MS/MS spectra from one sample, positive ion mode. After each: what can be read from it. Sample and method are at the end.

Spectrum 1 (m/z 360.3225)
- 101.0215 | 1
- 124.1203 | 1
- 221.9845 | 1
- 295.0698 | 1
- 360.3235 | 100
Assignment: Composition C22H43NNaO+; not identified further. This ion alone may not settle the call. Eluted at 839 s.

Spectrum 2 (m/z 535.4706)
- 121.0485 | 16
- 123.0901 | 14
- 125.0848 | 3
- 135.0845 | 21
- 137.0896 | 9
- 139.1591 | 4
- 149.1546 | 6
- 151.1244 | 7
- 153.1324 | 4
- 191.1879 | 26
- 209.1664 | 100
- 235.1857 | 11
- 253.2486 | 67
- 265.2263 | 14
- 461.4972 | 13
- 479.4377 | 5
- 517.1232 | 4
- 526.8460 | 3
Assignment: Composition C34H63O4+; not identified further. A better scan would help confirm this. Eluted at 823 s.

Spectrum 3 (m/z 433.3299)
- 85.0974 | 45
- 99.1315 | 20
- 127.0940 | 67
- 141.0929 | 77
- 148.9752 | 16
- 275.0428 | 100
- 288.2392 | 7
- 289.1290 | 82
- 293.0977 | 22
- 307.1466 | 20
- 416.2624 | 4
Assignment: Composition C27H45O4+; not identified further. A better scan would help confirm this. Much of the strong signal is not assigned to this ion. Eluted at 885 s.

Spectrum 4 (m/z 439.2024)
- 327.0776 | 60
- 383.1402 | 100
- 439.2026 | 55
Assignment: Neutral losses: C4H8 to 383.1402. Ion C26H32O4P+, likely [M+H]+ of C26H31O4P; structure open. Confidence 0.78. Eluted at 909 s.
Ranked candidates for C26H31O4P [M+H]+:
  bis(4-tert-butylphenyl) phenyl phosphate, CC(C)(C)c1ccc(OP(=O)(Oc2ccccc2)Oc2ccc(C(C)(C)C)cc2)cc1: 0.30
  bis(2-tert-butylphenyl) phenyl phosphate, CC(C)(C)c1ccccc1OP(=O)(Oc1ccccc1)Oc1ccccc1C(C)(C)C: 0.12
  (2,4-ditert-butylphenyl) diphenyl phosphate, CC(C)(C)c1ccc(OP(=O)(Oc2ccccc2)Oc2ccccc2)c(C(C)(C)C)c1: 0.03
  none of these: 0.55

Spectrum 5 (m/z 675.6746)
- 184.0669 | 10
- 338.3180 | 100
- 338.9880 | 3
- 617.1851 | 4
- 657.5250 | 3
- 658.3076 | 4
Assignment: Composition C44H87N2O2+; not identified further. A better scan would help confirm this. Confidence 0.96. Eluted at 837 s.

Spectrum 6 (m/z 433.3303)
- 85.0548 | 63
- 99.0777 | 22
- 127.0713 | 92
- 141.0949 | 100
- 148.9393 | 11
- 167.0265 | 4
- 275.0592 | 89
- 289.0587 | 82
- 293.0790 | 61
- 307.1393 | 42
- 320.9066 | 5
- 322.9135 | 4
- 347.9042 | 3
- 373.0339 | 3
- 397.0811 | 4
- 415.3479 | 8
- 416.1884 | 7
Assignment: Best ion formula, uncertain: C27H45O4+. A better scan would help confirm this. Much of the strong signal is not assigned to this ion. Eluted at 843 s.

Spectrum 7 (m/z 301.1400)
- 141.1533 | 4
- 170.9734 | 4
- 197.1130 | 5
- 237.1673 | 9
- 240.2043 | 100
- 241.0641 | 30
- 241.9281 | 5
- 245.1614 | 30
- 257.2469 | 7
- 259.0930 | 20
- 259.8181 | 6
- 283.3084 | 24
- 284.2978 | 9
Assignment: Neutral losses: C3H6 to 259.0930. Composition C16H22NaO4+; not identified further. This ion alone may not settle the call. Eluted at 854 s.

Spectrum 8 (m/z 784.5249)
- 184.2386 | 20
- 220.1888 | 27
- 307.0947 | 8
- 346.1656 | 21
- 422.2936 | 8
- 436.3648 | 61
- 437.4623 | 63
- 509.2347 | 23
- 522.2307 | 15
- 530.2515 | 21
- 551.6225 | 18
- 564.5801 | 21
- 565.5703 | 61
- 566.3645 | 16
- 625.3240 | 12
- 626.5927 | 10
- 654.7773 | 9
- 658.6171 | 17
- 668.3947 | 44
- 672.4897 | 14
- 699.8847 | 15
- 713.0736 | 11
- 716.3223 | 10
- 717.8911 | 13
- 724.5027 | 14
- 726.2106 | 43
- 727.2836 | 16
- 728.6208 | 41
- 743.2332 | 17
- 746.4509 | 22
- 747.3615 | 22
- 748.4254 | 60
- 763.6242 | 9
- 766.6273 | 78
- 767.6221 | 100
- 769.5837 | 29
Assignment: Best ion formula, uncertain: C48H70N3O6+. This ion alone may not settle the call. Much of the strong signal is not assigned to this ion. Eluted at 869 s.

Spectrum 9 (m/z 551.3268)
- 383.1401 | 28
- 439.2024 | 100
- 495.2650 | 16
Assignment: Neutral losses: C4H8 to 495.2650. Fragments: 439.2024 C26H32O4P+, 383.1401 C22H24O4P+. [M+H]+ of C34H47O4P; best candidate, uncertain: bis(2,4-ditert-butylphenyl) phenyl phosphate, CC(C)(C)c1ccc(OP(=O)(Oc2ccccc2)Oc2ccc(C(C)(C)C)cc2C(C)(C)C)c(C(C)(C)C)c1. Class: Organic phosphoric acids and derivatives. Confidence 0.55. Eluted at 912 s.
Ranked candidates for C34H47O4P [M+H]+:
  bis(2,4-ditert-butylphenyl) phenyl phosphate, CC(C)(C)c1ccc(OP(=O)(Oc2ccccc2)Oc2ccc(C(C)(C)C)cc2C(C)(C)C)c(C(C)(C)C)c1: 0.55
  none of these: 0.45

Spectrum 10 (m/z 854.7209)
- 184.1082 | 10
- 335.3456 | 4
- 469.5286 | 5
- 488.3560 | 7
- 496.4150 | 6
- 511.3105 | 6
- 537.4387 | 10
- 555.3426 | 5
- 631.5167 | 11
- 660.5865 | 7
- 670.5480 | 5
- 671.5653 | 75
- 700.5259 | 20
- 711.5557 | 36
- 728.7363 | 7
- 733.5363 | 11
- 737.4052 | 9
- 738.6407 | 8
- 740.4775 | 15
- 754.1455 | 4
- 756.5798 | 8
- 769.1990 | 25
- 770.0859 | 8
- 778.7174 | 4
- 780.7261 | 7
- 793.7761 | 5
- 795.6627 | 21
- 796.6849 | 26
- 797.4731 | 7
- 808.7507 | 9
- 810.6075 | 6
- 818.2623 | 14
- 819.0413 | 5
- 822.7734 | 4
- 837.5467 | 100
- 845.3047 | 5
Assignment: Best ion formula, uncertain: C54H96NO6+. Eluted at 894 s.

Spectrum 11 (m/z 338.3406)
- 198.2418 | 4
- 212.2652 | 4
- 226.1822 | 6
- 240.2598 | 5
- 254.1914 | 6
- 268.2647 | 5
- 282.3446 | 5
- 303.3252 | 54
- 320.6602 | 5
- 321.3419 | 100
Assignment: Composition C22H44NO+; not identified further. A better scan would help confirm this. Eluted at 859 s.

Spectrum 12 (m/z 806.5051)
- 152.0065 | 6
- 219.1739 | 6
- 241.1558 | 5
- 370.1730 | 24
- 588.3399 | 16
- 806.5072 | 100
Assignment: Fragments: 588.3399 C33H47N3NaO5+, 370.1730 C18H25N3NaO4+, 152.0065 C3H3N3NaO3+. [M+Na]+ of C48H69N3O6; a weak lead is CC(C)Cc1cc(Cn2c(=O)n(Cc3cc(CC(C)C)c(O)c(C(C)(C)C)c3)c(=O)n(Cc3cc(CC(C)C)c(O)c(C(C)(C)C)c3)c2=O)cc(C(C)(C)C)c1O or something close to it. Class: Benzene and substituted derivatives. Confidence 0.51. Eluted at 875 s.
Ranked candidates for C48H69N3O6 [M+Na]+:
  Irganox 3114, CC(C)(C)c1cc(Cn2c(=O)n(Cc3cc(C(C)(C)C)c(O)c(C(C)(C)C)c3)c(=O)n(Cc3cc(C(C)(C)C)c(O)c(C(C)(C)C)c3)c2=O)cc(C(C)(C)C)c1O: 0.30
  CC(C)Cc1cc(Cn2c(=O)n(Cc3cc(CC(C)C)c(O)c(C(C)(C)C)c3)c(=O)n(Cc3cc(CC(C)C)c(O)c(C(C)(C)C)c3)c2=O)cc(C(C)(C)C)c1O: 0.03
  none of these: 0.67

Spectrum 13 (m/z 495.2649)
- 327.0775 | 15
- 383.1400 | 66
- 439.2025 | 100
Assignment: Neutral losses: C4H8 to 439.2025. [M+H]+ of C30H39O4P; best candidate, uncertain: tris(4-tert-butylphenyl) phosphate, CC(C)(C)c1ccc(OP(=O)(Oc2ccc(C(C)(C)C)cc2)Oc2ccc(C(C)(C)C)cc2)cc1. Class: Organic phosphoric acids and derivatives. Confidence 0.53. Eluted at 909 s.
Ranked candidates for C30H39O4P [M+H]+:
  tris(4-tert-butylphenyl) phosphate, CC(C)(C)c1ccc(OP(=O)(Oc2ccc(C(C)(C)C)cc2)Oc2ccc(C(C)(C)C)cc2)cc1: 0.53
  Tris(tert-butylphenyl) phosphate, CC(C)(C)c1ccccc1OP(=O)(Oc1ccccc1C(C)(C)C)Oc1ccccc1C(C)(C)C: 0.09
  tris[4-(2-methylpropyl)phenyl] phosphate, CC(C)Cc1ccc(OP(=O)(Oc2ccc(CC(C)C)cc2)Oc2ccc(CC(C)C)cc2)cc1: 0.06
  none of these: 0.32

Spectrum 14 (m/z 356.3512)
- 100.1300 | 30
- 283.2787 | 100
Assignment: Best ion formula, uncertain: C22H46NO2+. Eluted at 822 s.

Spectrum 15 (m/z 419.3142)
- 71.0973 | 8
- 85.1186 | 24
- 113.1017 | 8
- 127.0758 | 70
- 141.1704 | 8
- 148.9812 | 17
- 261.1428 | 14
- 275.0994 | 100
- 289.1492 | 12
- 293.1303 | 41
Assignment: Best ion formula, uncertain: C26H43O4+. A better scan would help confirm this. Much of the strong signal is not assigned to this ion. Eluted at 816 s.

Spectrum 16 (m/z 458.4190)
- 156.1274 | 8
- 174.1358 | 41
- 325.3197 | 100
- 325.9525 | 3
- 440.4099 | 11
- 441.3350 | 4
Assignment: Neutral losses: H2O to 440.4099. Best ion formula, uncertain: C27H56NO4+. A better scan would help confirm this. Eluted at 899 s.

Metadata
Acquired on: LTQ Velos ETD
Study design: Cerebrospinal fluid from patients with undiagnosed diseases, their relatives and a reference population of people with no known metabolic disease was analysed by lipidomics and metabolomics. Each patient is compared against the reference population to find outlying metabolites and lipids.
Run type: pooled QC
Method: LC-MS/MS lipidomics, positive mode
Study: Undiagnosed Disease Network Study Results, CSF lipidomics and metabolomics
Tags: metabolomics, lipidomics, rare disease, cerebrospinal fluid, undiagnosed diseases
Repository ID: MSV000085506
